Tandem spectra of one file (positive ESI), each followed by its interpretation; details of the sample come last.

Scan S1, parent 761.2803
131.049:15[C9H7O+] 133.028:22[C8H5O2+] 137.060:42[C8H9O2+] 149.059:14[C9H9O2+] 151.039:48[C8H7O3+] 151.075:14[C9H11O2+] 153.055:10[C8H9O3+] 163.075:13[C10H11O2+] 167.070:92[C9H11O3+] 175.075:11[C11H11O2+] 181.049:69[C9H9O4+] 191.070:100[C11H11O3+] 203.071:11[C12H11O3+] 207.065:23[C11H11O4+] 233.080:11[C13H13O4+] 329.100:16 385.129:11 565.210:12
Assignment: Tentative composition C41H45O14+. Estimated probability 0.61. Retention time: 265 s.

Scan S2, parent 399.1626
107.049:26[C7H7O+] 167.070:100[C9H11O3+] 181.050:52[C9H9O4+] 191.070:24[C11H11O3+] 195.065:40[C10H11O4+] 207.065:20[C11H11O4+] 209.078:16[C9H14NaO4+] 213.073:16[C8H14NaO5+] 245.080:16[C14H13O4+] 277.086:16 279.102:20 295.116:27[C13H20NaO6+] 307.096:18 321.075:17 337.108:18 339.122:21 367.118:26 381.132:35
Assignment: Tentative composition C17H28NaO9+. This scan alone may not settle the call. Estimated probability 0.77. Retention time: 265 s.

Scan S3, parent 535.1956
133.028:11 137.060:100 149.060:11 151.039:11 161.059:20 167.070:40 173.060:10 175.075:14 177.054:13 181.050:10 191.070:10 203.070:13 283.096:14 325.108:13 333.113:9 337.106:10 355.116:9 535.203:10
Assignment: Fragments with one fitting formula: 137.060 C8H9O2+. Formula: undetermined. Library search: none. Retention time: 269 s.

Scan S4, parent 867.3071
137.060:9[C8H9O2+] 145.065:5[C10H9O+] 167.070:53[C9H11O3+] 173.059:12[C11H9O2+] 179.071:5[C10H11O3+] 181.049:100[C9H9O4+] 191.070:18[C11H11O3+] 193.050:5[C10H9O4+] 193.085:5[C11H13O3+] 205.086:6[C12H13O3+] 207.065:8[C11H11O4+] 225.076:13[C11H13O5+] 233.081:7[C13H13O4+] 235.097:7[C13H15O4+] 385.129:11[C21H21O7+] 397.129:5 416.148:7 417.151:5
Assignment: Likely formula C44H50O18 ([M+H]+, ion C44H51O18+). Estimated probability 0.82. Retention time: 274 s.
Structure candidates for C44H50O18 [M+H]+, most likely first: 0.13 COc1cc(C(=O)C(CO)Oc2c(OC)cc(C3OCC4C(c5cc(OC)c(OC(CO)C(=O)c6cc(OC)c(O)c(OC)c6)c(OC)c5)OCC34)cc2OC)cc(OC)c1O (in silico); 0.87 none of these

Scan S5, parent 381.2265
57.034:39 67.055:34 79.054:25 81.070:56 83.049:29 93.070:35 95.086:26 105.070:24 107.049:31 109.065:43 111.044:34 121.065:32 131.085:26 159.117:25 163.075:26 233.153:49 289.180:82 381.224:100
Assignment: Tentative formulas, best first: C21H33O6+, score 0.90. If C21H33O6+: main product ions: 289.180 C18H25O3+, 233.153 C15H21O2+, 163.075 C10H11O2+, 159.117 C12H15+, 131.085 C10H11+, 121.065 C8H9O+, 111.044 C6H7O2+, 109.065 C7H9O+, 107.049 C7H7O+, 105.070 C8H9+, 95.086 C7H11+, 93.070 C7H9+, 83.049 C5H7O+, 81.070 C6H9+, 79.054 C6H7+, 67.055 C5H7+, 57.034 C3H5O+. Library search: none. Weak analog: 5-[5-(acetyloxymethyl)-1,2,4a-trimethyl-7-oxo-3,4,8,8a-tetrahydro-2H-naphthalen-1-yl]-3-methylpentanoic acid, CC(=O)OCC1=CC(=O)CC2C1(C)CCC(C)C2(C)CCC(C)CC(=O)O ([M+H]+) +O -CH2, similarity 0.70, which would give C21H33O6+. Retention time: 275 s.

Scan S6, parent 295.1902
67.055:64[C5H7+] 81.070:100[C6H9+] 91.054:57[C7H7+] 93.070:89[C7H9+] 95.049:94[C6H7O+] 95.085:94[C7H11+] 97.065:46[C6H9O+] 105.070:76[C8H9+] 107.085:75[C8H11+] 109.101:60[C8H13+] 111.080:70[C7H11O+] 119.085:51[C9H11+] 123.080:77[C8H11O+] 161.132:51[C12H17+] 179.143:56[C12H19O+] 221.153:65[C14H21O2+] 277.216:89 295.189:66[C17H27O4+ (precursor)]
Assignment: Ion formula C17H27O4+; adduct and structure open. This scan alone may not settle the call. Estimated probability 0.98. Retention time: 280 s.

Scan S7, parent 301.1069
137.060:10[C8H9O2+] 149.060:6[C9H9O2+] 153.070:12[C12H9+] 165.070:7[C13H9+] 181.065:29[C13H9O+] 183.080:6[C13H11O+] 195.081:8[C14H11O+] 198.067:8[C13H10O2+•] 209.060:9[C14H9O2+] 211.076:6[C14H11O2+] 213.091:16[C14H13O2+] 223.075:7[C15H11O2+] 226.063:18[C14H10O3+•] 241.086:26[C15H13O3+] 243.135:5 258.088:6[C15H14O4+•] 269.080:5[C16H13O4+] 301.107:100[C17H17O5+ (precursor)]
Assignment: Tentatively COc1cc(C=Cc2cc(C=O)c(O)c(OC)c2)ccc1O or a related isomer (C17H16O5, [M+H]+). Estimated probability 0.51. Retention time: 281 s.
Structure candidates for C17H16O5 [M+H]+, most likely first: 0.30 COc1cc(C=Cc2cc(C=O)c(O)c(OC)c2)ccc1O; 0.18 2,3-bis(4-hydroxy-3-methoxyphenyl)prop-2-enal, COc1cc(C=C(C=O)c2ccc(O)c(OC)c2)ccc1O; 0.03 COc1cc(C=Cc2cc(C=O)cc(OC)c2O)ccc1O (in silico); 0.49 none of these

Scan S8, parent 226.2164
55.055:11[C4H7+] 56.050:10[C3H6N+] 67.055:6[C5H7+] 69.070:10[C5H9+] 81.070:12[C6H9+] 83.086:7[C6H11+] 167.071:8 168.074:29 181.046:9 196.206:18[C13H26N+] 208.206:11[C14H26N+] 226.216:100[C14H28NO+ (precursor)]
Assignment: Ion formula C14H28NO+; adduct and structure open. Estimated probability 0.97. Retention time: 282 s.

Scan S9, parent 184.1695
55.055:8[C4H7+] 57.070:3[C4H9+] 69.070:13[C5H9+] 71.086:1[C5H11+] 79.054:2[C6H7+] 83.086:11[C6H11+] 85.101:2[C6H13+] 86.097:1[C5H12N+] 95.049:1[C6H7O+] 96.052:4 96.081:2[C6H10N+] 97.101:5[C7H13+] 114.091:10[C6H12NO+] 123.044:2 124.047:6 152.041:1 156.074:3 184.169:100[C11H22NO+ (precursor)]
Assignment: Likely formula C11H21NO ([M+H]+, ion C11H22NO+). Estimated probability 0.89. Retention time: 283 s.

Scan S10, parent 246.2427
58.066:94[C3H8N+] 84.081:6[C5H10N+] 102.091:100[C5H12NO+] 228.232:3 246.243:89[C14H32NO2+ (precursor)]
Assignment: Ion formula C14H32NO2+; adduct and structure open. Estimated probability 1.00. Retention time: 283 s.
Structure candidates for C14H28O2 [M+NH4]+, most likely first: 0.27 Myristic acid, CCCCCCCCCCCCCC(=O)O; 0.73 none of these

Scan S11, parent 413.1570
67.055:5[C5H7+] 70.017:4 99.119:5 109.102:6[C8H13+] 137.058:6 175.075:6[C11H11O2+] 181.049:16[C9H9O4+] 191.040:5 195.063:6[C8H12NaO4+] 209.078:26[C9H14NaO4+] 213.073:28[C8H14NaO5+] 216.076:100[C11H13NaO3+•] 223.094:42[C10H16NaO4+] 227.089:14[C9H16NaO5+] 299.111:5[C12H20NaO7+] 309.131:73[C14H22NaO6+] 313.127:19[C13H22NaO7+] 339.121:7[C18H20NaO5+]
Assignment: Tentative composition C21H26NaO7+. Estimated probability 0.64. Retention time: 284 s.
Structure candidates for C21H26O7 [M+Na]+, most likely first: 0.11 C=CCc1cc(OC)c(OC(CO)C(O)c2ccc(O)c(OC)c2)c(OC)c1 (in silico); 0.03 C=CCc1cc(OC)c(OC(C)C(O)c2cc(O)c(O)c(OC)c2)c(OC)c1 (in silico); 0.86 none of these

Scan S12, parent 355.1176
81.070:19[C6H9+] 86.060:22 95.085:20[C7H11+] 121.028:16[C7H5O2+] 137.060:44[C8H9O2+] 185.132:25 201.053:23 235.075:20[C16H11O2+] 263.070:17[C17H11O3+] 267.101:15[C17H15O3+] 270.185:17 277.085:19[C18H13O3+] 280.072:17[C17H12O4+•] 295.096:47[C18H15O4+] 323.091:55[C19H15O5+] 327.122:24[C19H19O5+] 337.106:31 355.117:100[C20H19O6+ (precursor)]
Assignment: Likely formula C20H18O6 ([M+H]+, ion C20H19O6+). Estimated probability 0.73. Retention time: 285 s.
Structure candidates for C20H18O6 [M+H]+, most likely first: 0.12 3-Hydroxyterphenyllin, COc1cc(-c2ccc(O)cc2)c(OC)c(O)c1-c1ccc(O)c(O)c1; 0.11 COC1=C(c2ccc(O)cc2)C2(CO2)C(OC)(c2ccc(O)cc2)C1=O; 0.77 none of these

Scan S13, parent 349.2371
57.034:26[C3H5O+] 67.055:28[C5H7+] 69.070:29[C5H9+] 79.054:31[C6H7+] 81.070:44[C6H9+] 93.070:38[C7H9+] 95.085:28[C7H11+] 105.070:42[C8H9+] 107.085:48[C8H11+] 119.085:35[C9H11+] 131.085:29[C10H11+] 133.101:38[C10H13+] 145.101:92[C11H13+] 147.117:32[C11H15+] 159.117:39[C12H15+] 257.190:51[C18H25O+] 275.201:55[C18H27O2+] 349.238:100[C21H33O4+ (precursor)]
Assignment: A weak lead: MG 18:4;O, C21H34O5, [M+H-H2O]+. Estimated probability 0.56. Retention time: 287 s.

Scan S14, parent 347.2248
67.055:9[C5H7+] 69.070:7[C5H9+] 81.070:20[C6H9+] 87.026:13[C4H7S+] 93.070:10[C7H9+] 95.085:11[C7H11+] 97.011:26[C5H5S+] 107.085:7[C8H11+] 115.058:17[C6H11S+] 121.101:9[C9H13+] 133.068:9[C6H13OS+] 155.089:11[C9H15S+] 165.073:14[C10H13S+] 183.084:15[C10H15OS+] 293.193:11[C18H29OS+] 311.203:9[C18H31O2S+] 329.214:100[C18H33O3S+] 347.224:13[C18H35O4S+ (precursor)]
Assignment: Tentative composition C18H35O4S+. Estimated probability 0.59. Retention time: 288 s.

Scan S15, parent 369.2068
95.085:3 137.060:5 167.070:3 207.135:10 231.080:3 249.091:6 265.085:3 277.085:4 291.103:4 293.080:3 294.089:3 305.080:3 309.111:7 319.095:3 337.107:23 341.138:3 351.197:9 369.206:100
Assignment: Precursor loses H2O to 351.197. Fragments with one fitting formula: 137.060 C8H9O2+, 95.085 C7H11+. Formula: undetermined. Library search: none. Retention time: 289 s.

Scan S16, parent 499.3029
54.052:5 73.965:6 170.215:7 315.738:7 333.288:7 371.218:61[C21H32NaO4+] 499.301:100[C28H44NaO6+ (precursor)]
Assignment: Tentative composition C28H44NaO6+. Estimated probability 0.67. Retention time: 293 s.

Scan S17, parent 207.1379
79.054:14[C6H7+] 91.054:45[C7H7+] 93.070:45[C7H9+] 119.049:72[C8H7O+] 121.065:14[C8H9O+] 123.044:12[C7H7O2+] 136.052:25[C8H8O2+•] 147.044:74 147.117:41[C11H15+] 149.023:16 149.060:13[C9H9O2+] 151.075:47[C9H11O2+] 164.047:87 174.031:20 177.054:12 179.070:100 192.041:38 207.138:13[C13H19O2+ (precursor)]
Assignment: Ion formula C13H19O2+; adduct and structure open. Estimated probability 0.99. Retention time: 295 s.

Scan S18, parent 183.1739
55.055:10[C4H7+] 57.034:14[C3H5O+] 57.070:9[C4H9+] 67.055:13[C5H7+] 69.070:11[C5H9+] 71.049:100[C4H7O+] 81.070:16[C6H9+] 95.049:53 95.085:30[C7H11+] 99.080:8[C6H11O+] 109.101:26[C8H13+] 123.044:66 123.117:9[C9H15+] 140.047:21 151.039:17 155.070:20 165.163:9[C12H21+] 183.175:11[C12H23O+ (precursor)]
Assignment: Likely formula C12H22O ([M+H]+, ion C12H23O+). Estimated probability 0.84. Retention time: 297 s.

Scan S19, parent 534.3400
174.148:2 236.149:9[C10H22NO5+] 431.277:19[C24H40NaO5+] 447.271:100[C24H40NaO6+] 457.255:14 475.265:11[C25H40NaO7+] 534.337:20[C28H49NNaO7+ (precursor)]
Assignment: Likely formula C28H49NO7 ([M+Na]+, ion C28H49NNaO7+). This ion alone may not settle the call. Estimated probability 0.73. Retention time: 299 s.

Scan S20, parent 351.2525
57.070:39[C4H9+] 67.054:59[C5H7+] 71.086:57[C5H11+] 79.054:41[C6H7+] 81.070:88[C6H9+] 85.065:36[C5H9O+] 93.070:56[C7H9+] 95.086:38[C7H11+] 105.070:45[C8H9+] 107.086:47[C8H11+] 109.101:43[C8H13+] 119.085:40[C9H11+] 121.101:37[C9H13+] 151.112:42[C10H15O+] 195.099:79 277.217:42[C18H29O2+] 319.095:100 351.253:75[C21H35O4+ (precursor)]
Assignment: Ion formula C21H35O4+; adduct and structure open. Estimated probability 0.96. Retention time: 304 s.

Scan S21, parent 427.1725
176.044:4 189.052:3[C9H10NaO3+] 201.052:5[C10H10NaO3+] 216.076:81[C11H13NaO3+•] 217.084:6[C11H14NaO3+] 219.063:3[C10H12NaO4+] 233.079:3[C11H14NaO4+] 427.172:100[C22H28NaO7+ (precursor)]
Assignment: Likely formula C22H28O7 ([M+Na]+, ion C22H28NaO7+). Estimated probability 0.84. Retention time: 308 s.
Structure candidates for C22H28O7 [M+Na]+, most likely first: 0.17 C=CCc1cc(OC)c(OC(C)C(O)c2cc(OC)c(O)c(OC)c2)c(OC)c1; 0.12 C=CCc1cc(OC)c(OC(C)C(O)c2cc(O)c(OC)c(OC)c2)c(OC)c1; 0.71 none of these

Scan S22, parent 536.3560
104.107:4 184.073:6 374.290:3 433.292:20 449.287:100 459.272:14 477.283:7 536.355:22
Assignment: Tentative formulas, best first: C28H51NNaO7+, score 0.15. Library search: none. Retention time: 315 s.

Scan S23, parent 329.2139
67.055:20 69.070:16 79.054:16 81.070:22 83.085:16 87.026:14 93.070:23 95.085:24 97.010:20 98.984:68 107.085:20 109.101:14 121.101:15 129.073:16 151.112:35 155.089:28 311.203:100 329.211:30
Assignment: Precursor loses H2O to 311.203. Fragments with one fitting formula: 151.112 C10H15O+, 121.101 C9H13+, 109.101 C8H13+, 107.085 C8H11+, 95.085 C7H11+, 93.070 C7H9+, 83.085 C6H11+, 81.070 C6H9+, 79.054 C6H7+, 69.070 C5H9+, 67.055 C5H7+. Formula: undetermined. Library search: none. Retention time: 317 s.

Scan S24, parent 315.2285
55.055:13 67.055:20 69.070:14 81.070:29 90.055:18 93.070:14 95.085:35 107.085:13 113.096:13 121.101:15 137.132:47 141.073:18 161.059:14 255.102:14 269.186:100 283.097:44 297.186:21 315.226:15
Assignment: Precursor loses C2H6O to 269.186. Fragments with one fitting formula: 137.132 C10H17+, 121.101 C9H13+, 107.085 C8H11+, 95.085 C7H11+, 93.070 C7H9+, 90.055 C3H8NO2+, 81.070 C6H9+, 69.070 C5H9+, 67.055 C5H7+, 55.055 C4H7+. Formula: undetermined. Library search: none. Retention time: 317 s.

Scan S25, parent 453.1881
81.070:8[C6H9+] 93.070:8[C7H9+] 95.086:7[C7H11+] 105.070:8[C8H9+] 107.085:11[C8H11+] 109.101:10[C8H13+] 119.085:7[C9H11+] 121.101:13[C9H13+] 123.116:7[C9H15+] 133.101:10[C10H13+] 159.117:8[C12H15+] 173.132:6[C13H17+] 175.148:10[C13H19+] 187.148:8[C14H19+] 201.164:10[C15H21+] 215.180:7[C16H23+] 407.329:18 453.188:100[C24H30NaO7+ (precursor)]
Assignment: Tentative composition C24H30NaO7+. This scan alone may not settle the call. Estimated probability 0.69. Retention time: 318 s.

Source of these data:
Source given for the study: environmental samples
MS platform: Q Exactive
Study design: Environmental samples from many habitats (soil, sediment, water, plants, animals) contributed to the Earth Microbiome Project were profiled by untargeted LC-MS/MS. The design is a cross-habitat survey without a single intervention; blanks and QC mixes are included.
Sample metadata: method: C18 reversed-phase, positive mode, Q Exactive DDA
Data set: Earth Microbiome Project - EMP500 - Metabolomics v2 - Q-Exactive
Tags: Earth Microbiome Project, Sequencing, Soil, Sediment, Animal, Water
